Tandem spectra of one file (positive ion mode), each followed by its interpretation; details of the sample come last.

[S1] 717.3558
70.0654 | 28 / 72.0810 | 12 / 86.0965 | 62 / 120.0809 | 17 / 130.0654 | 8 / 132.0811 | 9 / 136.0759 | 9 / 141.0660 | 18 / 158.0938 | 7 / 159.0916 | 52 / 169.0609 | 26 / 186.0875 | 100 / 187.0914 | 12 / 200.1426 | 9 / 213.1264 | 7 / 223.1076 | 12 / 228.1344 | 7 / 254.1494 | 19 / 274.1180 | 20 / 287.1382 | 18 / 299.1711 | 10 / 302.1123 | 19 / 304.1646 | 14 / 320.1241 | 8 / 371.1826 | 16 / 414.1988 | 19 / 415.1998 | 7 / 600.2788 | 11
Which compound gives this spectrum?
Low-mass fragments fit 159.0916 C10H11N2+, 132.0811 C9H10N+, 130.0654 C9H8N+, 120.0809 C8H10N+, 86.0965 C5H12N+, 72.0810 C4H10N+, 70.0654 C4H8N+. Possible markers: 159.0916 (tryptophan immonium), 120.0809 (phenylalanine immonium), 86.0965 (leucine or isoleucine immonium). No confident formula. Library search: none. tR 170 s.

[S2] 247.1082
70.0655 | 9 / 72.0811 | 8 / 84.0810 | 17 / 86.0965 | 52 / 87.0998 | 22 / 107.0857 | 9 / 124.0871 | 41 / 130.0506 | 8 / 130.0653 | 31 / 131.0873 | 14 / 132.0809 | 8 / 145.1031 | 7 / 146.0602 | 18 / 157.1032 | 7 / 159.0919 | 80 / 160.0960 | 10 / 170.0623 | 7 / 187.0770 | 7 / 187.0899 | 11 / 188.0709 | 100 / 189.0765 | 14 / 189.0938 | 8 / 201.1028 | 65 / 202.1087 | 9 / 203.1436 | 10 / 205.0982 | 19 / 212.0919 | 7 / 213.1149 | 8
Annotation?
[M+H]+ of C13H14N2O3, probably N-Acetyltryptophan, CC(=O)NC(Cc1c[nH]c2ccccc12)C(=O)O. tR 156 s.
Ranked candidates for C13H14N2O3 [M+H]+: N-Acetyltryptophan, CC(=O)NC(Cc1c[nH]c2ccccc12)C(=O)O 0.80 | not listed 0.20
Peak assignments: 205.0982 C11H13N2O2+ | 201.1028 C12H13N2O+ | 188.0709 C11H10NO2+ | 159.0919 C10H11N2+ tryptophan immonium | 146.0602 C9H8NO+ | 132.0809 C9H10N+ | 130.0653 C9H8N+ indolylmethyl (quinolinium) | 130.0506 C5H8NO3+ | 107.0857 C8H11+ | 84.0810 C5H10N+ | 72.0811 C4H10N+ | 70.0655 C4H8N+

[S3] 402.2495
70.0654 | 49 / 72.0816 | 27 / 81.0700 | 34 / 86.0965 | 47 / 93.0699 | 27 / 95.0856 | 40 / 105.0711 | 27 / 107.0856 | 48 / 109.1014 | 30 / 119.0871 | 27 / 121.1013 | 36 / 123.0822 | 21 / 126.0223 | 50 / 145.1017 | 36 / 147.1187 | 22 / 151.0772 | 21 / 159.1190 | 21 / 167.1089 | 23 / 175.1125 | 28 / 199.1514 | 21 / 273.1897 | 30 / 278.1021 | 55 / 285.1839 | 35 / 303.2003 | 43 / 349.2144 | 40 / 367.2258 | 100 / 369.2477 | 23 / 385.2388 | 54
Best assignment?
Tentative composition C20H36NO7+. This ion alone may not settle the call. Some main peaks are unassigned, so the spectrum may be mixed. tR 206 s.

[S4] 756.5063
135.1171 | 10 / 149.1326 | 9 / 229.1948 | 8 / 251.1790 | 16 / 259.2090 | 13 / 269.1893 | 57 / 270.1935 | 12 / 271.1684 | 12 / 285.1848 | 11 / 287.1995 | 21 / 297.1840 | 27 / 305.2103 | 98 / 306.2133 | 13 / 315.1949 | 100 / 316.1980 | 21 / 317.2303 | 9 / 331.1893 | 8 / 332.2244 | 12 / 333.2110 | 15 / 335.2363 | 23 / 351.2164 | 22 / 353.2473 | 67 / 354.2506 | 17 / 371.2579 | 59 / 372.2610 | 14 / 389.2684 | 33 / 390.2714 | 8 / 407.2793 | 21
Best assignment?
Low-mass fragments fit 149.1326 C11H17+, 135.1171 C10H15+. No confident formula. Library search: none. tR 246 s.

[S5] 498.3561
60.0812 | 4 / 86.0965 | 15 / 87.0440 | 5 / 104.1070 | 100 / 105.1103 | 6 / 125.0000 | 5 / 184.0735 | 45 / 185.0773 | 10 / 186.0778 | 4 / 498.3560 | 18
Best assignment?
Low-mass fragments fit 104.1070 C5H14NO+, 86.0965 C5H12N+. Possible markers: 104.1070 (choline). No confident formula. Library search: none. tR 307 s.

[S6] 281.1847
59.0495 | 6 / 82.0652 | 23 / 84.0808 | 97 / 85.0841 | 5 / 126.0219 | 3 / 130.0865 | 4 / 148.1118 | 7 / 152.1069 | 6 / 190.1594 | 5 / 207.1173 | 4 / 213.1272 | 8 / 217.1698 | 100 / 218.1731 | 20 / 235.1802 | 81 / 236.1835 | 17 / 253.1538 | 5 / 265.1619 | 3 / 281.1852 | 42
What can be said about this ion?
Tentative composition C15H25N2O3+. tR 175 s.
Peak assignments: 281.1852 precursor | 253.1538 C13H21N2O3+ | 235.1802 C14H23N2O+ | 217.1698 C14H21N2+ | 190.1594 C13H20N+ | 152.1069 C9H14NO+ | 148.1118 C10H14N+ | 84.0808 C5H10N+ | 82.0652 C5H8N+ | 59.0495 C3H7O+

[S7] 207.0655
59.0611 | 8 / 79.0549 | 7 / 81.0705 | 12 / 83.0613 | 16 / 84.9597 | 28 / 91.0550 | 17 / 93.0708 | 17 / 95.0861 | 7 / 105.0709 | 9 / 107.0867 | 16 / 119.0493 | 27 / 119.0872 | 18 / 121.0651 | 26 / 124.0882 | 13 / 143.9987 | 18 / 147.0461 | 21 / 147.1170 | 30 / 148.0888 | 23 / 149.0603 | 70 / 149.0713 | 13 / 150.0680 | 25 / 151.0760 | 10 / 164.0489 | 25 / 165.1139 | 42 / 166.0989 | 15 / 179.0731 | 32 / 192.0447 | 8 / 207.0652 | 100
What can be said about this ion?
Tentative composition C11H11O4+. tR 272 s.

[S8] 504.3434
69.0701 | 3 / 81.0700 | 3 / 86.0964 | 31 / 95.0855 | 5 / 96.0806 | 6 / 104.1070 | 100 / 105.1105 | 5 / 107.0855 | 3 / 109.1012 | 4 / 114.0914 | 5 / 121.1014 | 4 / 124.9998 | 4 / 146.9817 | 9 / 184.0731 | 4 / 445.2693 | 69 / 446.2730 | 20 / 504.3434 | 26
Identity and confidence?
A weak lead: LPC O-16:0, C24H52NO6P, [M+Na]+. tR 318 s.
Peak assignments: 504.3434 precursor | 445.2693 C21H43NaO6P+ | 146.9817 C2H5NaO4P+ | 121.1014 C9H13+ | 114.0914 C6H12NO+ | 104.1070 C5H14NO+ | 96.0806 C6H10N+ | 95.0855 C7H11+ | 86.0964 C5H12N+

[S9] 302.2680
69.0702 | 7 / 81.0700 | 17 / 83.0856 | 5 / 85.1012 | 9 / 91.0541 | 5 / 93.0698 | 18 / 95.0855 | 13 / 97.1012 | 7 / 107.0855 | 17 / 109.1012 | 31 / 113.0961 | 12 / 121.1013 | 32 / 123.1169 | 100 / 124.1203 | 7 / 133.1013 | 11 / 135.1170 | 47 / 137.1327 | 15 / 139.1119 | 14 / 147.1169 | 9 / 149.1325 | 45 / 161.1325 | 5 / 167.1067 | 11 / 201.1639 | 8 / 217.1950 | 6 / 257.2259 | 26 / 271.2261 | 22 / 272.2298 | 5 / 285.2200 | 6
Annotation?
Tentative composition C17H36NO3+. tR 337 s.
Peak assignments: 271.2261 C16H31O3+ | 217.1950 C16H25+ | 161.1325 C12H17+ | 149.1325 C11H17+ | 147.1169 C11H15+ | 139.1119 C9H15O+ | 137.1327 C10H17+ | 135.1170 C10H15+ | 133.1013 C10H13+ | 123.1169 C9H15+ | 121.1013 C9H13+ | 113.0961 C7H13O+ | 109.1012 C8H13+ | 107.0855 C8H11+ | 97.1012 C7H13+ | 95.0855 C7H11+ | 93.0698 C7H9+ | 91.0541 C7H7+ | 85.1012 C6H13+ | 83.0856 C6H11+ | 81.0700 C6H9+ | 69.0702 C5H9+

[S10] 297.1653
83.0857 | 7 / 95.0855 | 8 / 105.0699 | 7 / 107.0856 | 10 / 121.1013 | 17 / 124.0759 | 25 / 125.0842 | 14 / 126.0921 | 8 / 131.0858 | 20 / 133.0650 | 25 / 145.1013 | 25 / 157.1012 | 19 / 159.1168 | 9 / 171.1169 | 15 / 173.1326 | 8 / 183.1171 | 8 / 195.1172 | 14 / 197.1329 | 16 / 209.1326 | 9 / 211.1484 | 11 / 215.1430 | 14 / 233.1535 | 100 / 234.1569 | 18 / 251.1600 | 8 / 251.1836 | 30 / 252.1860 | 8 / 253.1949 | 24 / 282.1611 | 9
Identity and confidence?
Low-mass fragments fit 173.1326 C13H17+, 171.1169 C13H15+, 159.1168 C12H15+, 157.1012 C12H13+, 145.1013 C11H13+, 131.0858 C10H11+, 126.0921 C7H12NO+, 121.1013 C9H13+, 107.0856 C8H11+, 105.0699 C8H9+, 95.0855 C7H11+, 83.0857 C6H11+. No confident formula. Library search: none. tR 201 s.

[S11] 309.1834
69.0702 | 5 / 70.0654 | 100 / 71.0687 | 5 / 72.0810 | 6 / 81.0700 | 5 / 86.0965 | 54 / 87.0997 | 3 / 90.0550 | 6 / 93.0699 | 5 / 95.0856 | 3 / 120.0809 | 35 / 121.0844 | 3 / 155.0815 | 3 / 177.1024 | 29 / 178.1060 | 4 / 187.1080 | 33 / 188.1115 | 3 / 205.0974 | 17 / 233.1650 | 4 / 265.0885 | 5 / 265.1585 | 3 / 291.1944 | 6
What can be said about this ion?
Low-mass fragments fit 120.0809 C8H10N+, 90.0550 C3H8NO2+, 86.0965 C5H12N+, 81.0700 C6H9+, 72.0810 C4H10N+, 70.0654 C4H8N+. Possible markers: 120.0809 (phenylalanine immonium), 86.0965 (leucine or isoleucine immonium), 70.0654 (proline immonium). No confident formula. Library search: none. tR 184 s.

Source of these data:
Species: Mus musculus
Acquired on: Q-Exactive
Preparation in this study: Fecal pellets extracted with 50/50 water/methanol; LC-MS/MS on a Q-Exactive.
Material: feces
Latitude and longitude as deposited: 32.84 N, 117.26 W
Genotype: LDLR knockout
Extract: 50/50 water/methanol
Medium: high-fat diet
Dose: 6 weeks
Treatment: room air control
Cage: 7
Time: collection 11
Setting: On counter
Project: Mouse Fecal Metabolites
